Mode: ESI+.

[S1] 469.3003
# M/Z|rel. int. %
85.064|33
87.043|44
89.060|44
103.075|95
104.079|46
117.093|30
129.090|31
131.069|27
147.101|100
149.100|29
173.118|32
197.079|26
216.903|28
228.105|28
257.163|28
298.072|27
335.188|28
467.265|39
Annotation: Best ion formula, uncertain: C22H45O10+. A better scan would help confirm this. Observed at 225 s.

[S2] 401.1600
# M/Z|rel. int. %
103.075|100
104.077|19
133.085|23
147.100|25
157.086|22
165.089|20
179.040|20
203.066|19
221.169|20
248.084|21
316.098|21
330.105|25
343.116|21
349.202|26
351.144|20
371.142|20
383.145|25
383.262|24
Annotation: Best ion formula, uncertain: C22H25O7+. Observed at 226 s.

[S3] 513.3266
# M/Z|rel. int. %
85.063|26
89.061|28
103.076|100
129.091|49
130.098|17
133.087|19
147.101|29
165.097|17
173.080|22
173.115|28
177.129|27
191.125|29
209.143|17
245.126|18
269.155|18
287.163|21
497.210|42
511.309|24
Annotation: Small ions: 147.101 C7H15O3+, 130.098 C5H12N3O+, 129.091 C7H13O2+. Formula: undetermined. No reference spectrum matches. Observed at 230 s.

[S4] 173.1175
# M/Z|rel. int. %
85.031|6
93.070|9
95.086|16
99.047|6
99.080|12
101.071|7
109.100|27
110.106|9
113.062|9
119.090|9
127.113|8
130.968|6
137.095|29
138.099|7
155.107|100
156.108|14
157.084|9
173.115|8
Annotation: C9H17O3+; most likely C9H16O3 as [M+H]+. No structure assigned. A better scan would help confirm this. Observed at 233 s.
Peak formulas, by exact mass: m/z 173.115 C9H17O3+ precursor; m/z 155.107 C9H15O2+; m/z 109.100 C8H13+; m/z 99.080 C6H11O+; m/z 95.086 C7H11+; m/z 93.070 C7H9+
Chance of each structure for C9H16O3 [M+H]+: Hexacyclonate, O=C(O)CC1(CO)CCCCC1 22%; 6-(2-hydroxybutyl)oxan-2-one, CCC(O)CC1CCCC(=O)O1 8%; FA 9:1+1O, O=CCCCCCCCC(=O)O 7%; 8-oxo-nonanoic acid, CC(=O)CCCCCCC(=O)O 6%; none of these 57%

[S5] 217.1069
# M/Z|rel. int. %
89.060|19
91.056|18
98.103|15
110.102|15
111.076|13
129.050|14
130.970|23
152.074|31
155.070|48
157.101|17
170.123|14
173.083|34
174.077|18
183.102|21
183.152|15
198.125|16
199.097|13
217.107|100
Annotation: Best ion formula, uncertain: C10H17O5+. Much of the strong signal is not assigned to this ion. Observed at 234 s.

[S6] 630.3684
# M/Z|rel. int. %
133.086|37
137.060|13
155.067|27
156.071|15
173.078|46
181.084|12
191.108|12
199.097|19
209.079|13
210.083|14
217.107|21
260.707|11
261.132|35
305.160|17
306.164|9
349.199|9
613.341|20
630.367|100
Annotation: Neutral losses: NH3 to 613.341. Small ions: 137.060 C8H9O2+. Formula: undetermined. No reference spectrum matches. Observed at 234 s.

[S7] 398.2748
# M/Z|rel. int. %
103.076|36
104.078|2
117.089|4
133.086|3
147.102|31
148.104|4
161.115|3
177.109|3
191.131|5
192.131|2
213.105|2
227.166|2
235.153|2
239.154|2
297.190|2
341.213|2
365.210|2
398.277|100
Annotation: Best ion formula, uncertain: C18H40NO8+. Observed at 238 s.
Peak formulas, by exact mass: m/z 398.277 C18H40NO8+ precursor; m/z 297.190 C13H29O7+; m/z 235.153 C11H23O5+; m/z 191.131 C12H17NO+•; m/z 147.102 C7H15O3+; m/z 133.086 C6H13O3+; m/z 103.076 C5H11O2+
Chance of each structure for C18H39NO8 [M+H]+: COCCOCCOCCOCCNCCOCCOCCOCCOC 19%; none of these 81%

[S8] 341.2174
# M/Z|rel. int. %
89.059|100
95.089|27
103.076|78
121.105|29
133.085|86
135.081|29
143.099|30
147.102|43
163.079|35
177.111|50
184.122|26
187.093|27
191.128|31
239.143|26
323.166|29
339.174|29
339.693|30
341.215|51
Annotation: Small ions: 147.102 C7H15O3+, 135.081 C9H11O+, 103.076 C5H11O2+. Formula: undetermined. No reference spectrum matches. Observed at 238 s.

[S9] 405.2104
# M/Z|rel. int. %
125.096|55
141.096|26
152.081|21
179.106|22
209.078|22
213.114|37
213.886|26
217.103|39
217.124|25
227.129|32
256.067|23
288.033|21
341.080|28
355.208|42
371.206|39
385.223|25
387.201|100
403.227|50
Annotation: Small ions: 152.081 C7H10N3O+, 125.096 C8H13O+. Formula: undetermined. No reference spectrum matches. Observed at 240 s.

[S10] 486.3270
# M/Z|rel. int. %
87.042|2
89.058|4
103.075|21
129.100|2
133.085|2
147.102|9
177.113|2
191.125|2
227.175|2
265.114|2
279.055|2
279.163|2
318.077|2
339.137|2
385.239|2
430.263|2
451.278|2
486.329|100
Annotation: Formula: undetermined. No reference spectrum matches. Observed at 245 s.

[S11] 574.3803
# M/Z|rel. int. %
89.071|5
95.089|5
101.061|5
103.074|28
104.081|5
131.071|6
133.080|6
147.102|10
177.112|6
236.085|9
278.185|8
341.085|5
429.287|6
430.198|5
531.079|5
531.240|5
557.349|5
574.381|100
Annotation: Small ions: 147.102 C7H15O3+, 104.081 C3H10N3O+, 89.071 C3H9N2O+. Formula: undetermined. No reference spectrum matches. Observed at 252 s.

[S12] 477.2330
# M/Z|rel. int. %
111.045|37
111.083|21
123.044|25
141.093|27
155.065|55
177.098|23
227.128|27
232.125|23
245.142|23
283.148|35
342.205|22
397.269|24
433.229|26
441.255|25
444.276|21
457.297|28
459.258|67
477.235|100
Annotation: Neutral losses: HCl to 441.255. Small ions: 123.044 C7H7O2+. Formula: undetermined. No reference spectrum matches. Observed at 260 s.

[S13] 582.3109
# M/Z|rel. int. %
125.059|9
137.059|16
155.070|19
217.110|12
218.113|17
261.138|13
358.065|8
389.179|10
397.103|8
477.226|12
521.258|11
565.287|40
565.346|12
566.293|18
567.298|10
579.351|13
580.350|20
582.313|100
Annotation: Formula: undetermined. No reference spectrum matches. Observed at 263 s.

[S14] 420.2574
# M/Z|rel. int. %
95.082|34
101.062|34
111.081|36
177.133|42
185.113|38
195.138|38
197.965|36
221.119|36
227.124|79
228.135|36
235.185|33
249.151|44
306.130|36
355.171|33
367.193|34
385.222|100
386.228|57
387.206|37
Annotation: Formula: undetermined. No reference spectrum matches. Observed at 271 s.

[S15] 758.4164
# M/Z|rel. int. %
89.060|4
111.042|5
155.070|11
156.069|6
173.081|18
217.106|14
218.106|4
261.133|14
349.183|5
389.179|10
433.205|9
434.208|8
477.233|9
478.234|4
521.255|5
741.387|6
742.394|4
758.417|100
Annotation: Neutral losses: NH3 to 741.387. Small ions: 155.070 C8H11O3+, 89.060 C4H9O2+. Often a marker: 89.060 (polyethylene glycol unit); isomers are possible. Formula: undetermined. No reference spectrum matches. Observed at 272 s.

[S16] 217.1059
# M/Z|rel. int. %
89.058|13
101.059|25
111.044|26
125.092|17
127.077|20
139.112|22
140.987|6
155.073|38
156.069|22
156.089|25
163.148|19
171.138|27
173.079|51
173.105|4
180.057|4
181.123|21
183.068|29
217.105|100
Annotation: Tentatively Azimexon, CC(C)(N1CC1C#N)N1CC1C(N)=O (C9H14N4O, [M+Na]+). Observed at 283 s.

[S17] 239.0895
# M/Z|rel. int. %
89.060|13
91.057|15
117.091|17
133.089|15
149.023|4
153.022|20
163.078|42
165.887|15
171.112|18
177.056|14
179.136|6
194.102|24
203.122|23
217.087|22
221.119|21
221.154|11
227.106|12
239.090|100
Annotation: Small ions: 117.091 C6H13O2+, 89.060 C4H9O2+. Often a marker: 89.060 (polyethylene glycol unit); isomers are possible. Formula: undetermined. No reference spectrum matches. Observed at 289 s.

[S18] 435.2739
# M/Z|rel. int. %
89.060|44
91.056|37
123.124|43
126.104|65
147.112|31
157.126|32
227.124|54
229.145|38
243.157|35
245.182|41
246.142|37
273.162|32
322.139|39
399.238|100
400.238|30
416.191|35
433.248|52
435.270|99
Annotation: Small ions: 147.112 C6H15N2O2+, 89.060 C4H9O2+. Often a marker: 89.060 (polyethylene glycol unit); isomers are possible. Formula: undetermined. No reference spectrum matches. Observed at 289 s.

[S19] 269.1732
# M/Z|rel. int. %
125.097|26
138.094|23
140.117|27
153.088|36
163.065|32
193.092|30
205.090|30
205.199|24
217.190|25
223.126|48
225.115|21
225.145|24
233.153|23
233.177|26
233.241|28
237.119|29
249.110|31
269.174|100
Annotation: Neutral losses: 2 H2O to 233.153. Formula: undetermined. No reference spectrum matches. Observed at 295 s.

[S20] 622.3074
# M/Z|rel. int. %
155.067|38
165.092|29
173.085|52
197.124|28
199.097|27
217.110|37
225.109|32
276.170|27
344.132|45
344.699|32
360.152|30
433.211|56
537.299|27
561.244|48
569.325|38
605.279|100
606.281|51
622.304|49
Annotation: Neutral losses: NH3 to 605.279. Small ions: 165.092 C10H13O2+. Formula: undetermined. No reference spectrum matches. Observed at 298 s.

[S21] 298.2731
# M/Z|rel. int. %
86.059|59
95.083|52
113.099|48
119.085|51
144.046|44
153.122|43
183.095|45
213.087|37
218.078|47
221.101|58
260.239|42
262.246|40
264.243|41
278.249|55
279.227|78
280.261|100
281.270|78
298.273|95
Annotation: Ion formula C18H36NO2+; adduct and structure open. A better scan would help confirm this. Much of the strong signal is not assigned to this ion. Observed at 300 s.

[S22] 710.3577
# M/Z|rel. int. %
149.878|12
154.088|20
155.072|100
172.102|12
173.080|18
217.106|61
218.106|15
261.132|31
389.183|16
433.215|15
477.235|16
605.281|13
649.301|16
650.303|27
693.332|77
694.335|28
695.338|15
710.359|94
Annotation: Neutral losses: NH3 to 693.332. Formula: undetermined. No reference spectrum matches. Observed at 301 s.

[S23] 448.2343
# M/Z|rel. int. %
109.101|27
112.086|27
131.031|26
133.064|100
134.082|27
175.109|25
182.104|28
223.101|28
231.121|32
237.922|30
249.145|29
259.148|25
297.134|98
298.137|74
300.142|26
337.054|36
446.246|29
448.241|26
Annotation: Ion formula C24H34NO7+; adduct and structure open. A better scan would help confirm this. Observed at 307 s.

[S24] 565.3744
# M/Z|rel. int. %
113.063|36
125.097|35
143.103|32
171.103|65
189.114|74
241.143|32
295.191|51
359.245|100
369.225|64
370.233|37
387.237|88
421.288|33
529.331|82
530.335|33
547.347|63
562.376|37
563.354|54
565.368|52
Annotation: Small ions: 125.097 C8H13O+. Formula: undetermined. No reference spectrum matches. Observed at 312 s.

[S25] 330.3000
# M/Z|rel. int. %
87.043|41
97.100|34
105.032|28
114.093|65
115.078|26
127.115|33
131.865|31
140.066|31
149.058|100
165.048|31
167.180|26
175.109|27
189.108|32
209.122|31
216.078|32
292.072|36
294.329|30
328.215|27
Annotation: Best ion formula, uncertain: C19H40NO3+. Much of the strong signal is not assigned to this ion. Observed at 313 s.

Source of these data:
Species: Homo sapiens
Mass spectrometer: maXis
Study design: Skin swabs from a single volunteer were collected at psoriasis lesions and at nearby healthy skin to compare skin metabolites. The design is a pilot observational comparison of lesional versus healthy skin, with blanks and empty swabs.
Sample: extract: ethanol-water (1:1); material: skin swab; clinical group: psoriasis; method: C18 reverse phase, ESI positive, maXis
Project: Metabolites of psoriasis vs healthy skin Pilot study
